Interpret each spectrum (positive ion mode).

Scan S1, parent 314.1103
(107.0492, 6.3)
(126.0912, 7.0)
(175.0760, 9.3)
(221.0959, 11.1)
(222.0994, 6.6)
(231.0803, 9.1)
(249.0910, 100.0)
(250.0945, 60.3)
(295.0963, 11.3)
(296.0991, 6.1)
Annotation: Likely formula C18H16O5 ([M+H]+, ion C18H17O5+). What was isolated is the M+1 isotope of that ion. (p = 0.81). Retention 3.3 min.

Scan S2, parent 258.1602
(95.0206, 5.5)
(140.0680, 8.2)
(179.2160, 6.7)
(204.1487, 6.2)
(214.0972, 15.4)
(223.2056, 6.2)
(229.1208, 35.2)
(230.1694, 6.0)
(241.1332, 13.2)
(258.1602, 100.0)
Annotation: Likely formula C15H19N3O ([M+H]+, ion C15H20N3O+). (p = 0.88). Retention 3.3 min.
Fragment ions: 204.1487 = C12H18N3+; 214.0972 = C12H12N3O+; 229.1208 = C13H15N3O+•; 241.1332 = C15H17N2O+; 258.1602 = C15H20N3O+ (precursor)

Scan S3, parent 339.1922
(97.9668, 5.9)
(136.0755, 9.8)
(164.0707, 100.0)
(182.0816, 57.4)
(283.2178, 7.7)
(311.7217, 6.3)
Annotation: Best ion formula, uncertain: C17H27N2O5+. Another ion of the same compound would help confirm this. (p = 0.55). Retention 3.3 min.
Fragment ions: 136.0755 = C8H10NO+; 164.0707 = C9H10NO2+; 182.0816 = C9H12NO3+

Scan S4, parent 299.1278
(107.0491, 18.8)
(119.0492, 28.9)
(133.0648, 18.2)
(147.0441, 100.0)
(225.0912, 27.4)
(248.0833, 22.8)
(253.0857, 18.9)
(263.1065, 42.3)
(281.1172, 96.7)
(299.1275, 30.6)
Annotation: Likely Enterolactone, O=C1OCC(Cc2cccc(O)c2)C1Cc1cccc(O)c1 (C18H18O4, [M+H]+). (p = 0.74). Retention 3.3 min.
Chance of each structure for C18H18O4 [M+H]+: Enterolactone, O=C1OCC(Cc2cccc(O)c2)C1Cc1cccc(O)c1 74%; not listed 26%
Fragment ions: 107.0491 = C7H7O+ from *Cc1cccc(O)c1; 119.0492 = C8H7O+; 133.0648 = C9H9O+; 147.0441 = C9H7O2+; 225.0912 = C15H13O2+; 248.0833 = C17H12O2+•; 253.0857 = C16H13O3+; 263.1065 = C18H15O2+; 281.1172 = C18H17O3+; 299.1275 = C18H19O4+ (precursor)

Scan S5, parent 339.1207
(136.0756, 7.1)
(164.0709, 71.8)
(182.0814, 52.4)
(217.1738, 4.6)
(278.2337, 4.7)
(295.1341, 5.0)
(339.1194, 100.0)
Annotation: Best ion formula, uncertain: C15H19N2O7+. (p = 0.67). Retention 3.3 min.
Fragment ions: 136.0756 = C8H10NO+; 164.0709 = C9H10NO2+; 182.0814 = C9H12NO3+; 339.1194 = C15H19N2O7+ (precursor)

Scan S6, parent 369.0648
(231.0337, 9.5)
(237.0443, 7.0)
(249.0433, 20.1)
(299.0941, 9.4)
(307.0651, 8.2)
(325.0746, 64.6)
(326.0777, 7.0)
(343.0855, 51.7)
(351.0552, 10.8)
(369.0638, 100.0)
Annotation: Reads as metal adduct ion. (p = 0.73). Retention 3.3 min.

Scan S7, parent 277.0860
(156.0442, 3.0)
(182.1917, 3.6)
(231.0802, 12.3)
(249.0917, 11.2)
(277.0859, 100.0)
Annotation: Tentatively Tanshinone I, Cc1coc2c1C(=O)C(=O)c1c-2ccc2c(C)cccc12 or a related isomer (C18H12O3, [M+H]+). (p = 0.52). Retention 3.4 min.
Chance of each structure for C18H12O3 [M+H]+: Tanshinone I, Cc1coc2c1C(=O)C(=O)c1c-2ccc2c(C)cccc12 47%; not listed 53%
Fragment ions: 231.0802 = C17H11O+; 249.0917 = C17H13O2+; 277.0859 = C18H13O3+ (precursor)

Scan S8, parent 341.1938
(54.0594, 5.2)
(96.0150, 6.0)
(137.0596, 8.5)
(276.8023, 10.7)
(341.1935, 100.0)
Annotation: Best ion formula, uncertain: C16H30NaO6+. Another ion of the same compound would help confirm this. Retention 3.4 min.

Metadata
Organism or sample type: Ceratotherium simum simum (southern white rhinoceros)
MS platform: Q Exactive
Method: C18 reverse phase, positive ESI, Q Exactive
Sex: female
Health: healthy
Material: feces
Extract: methanol-water (1:1)
Study: SD Zoo - Rhino fecal samples 2019
Repository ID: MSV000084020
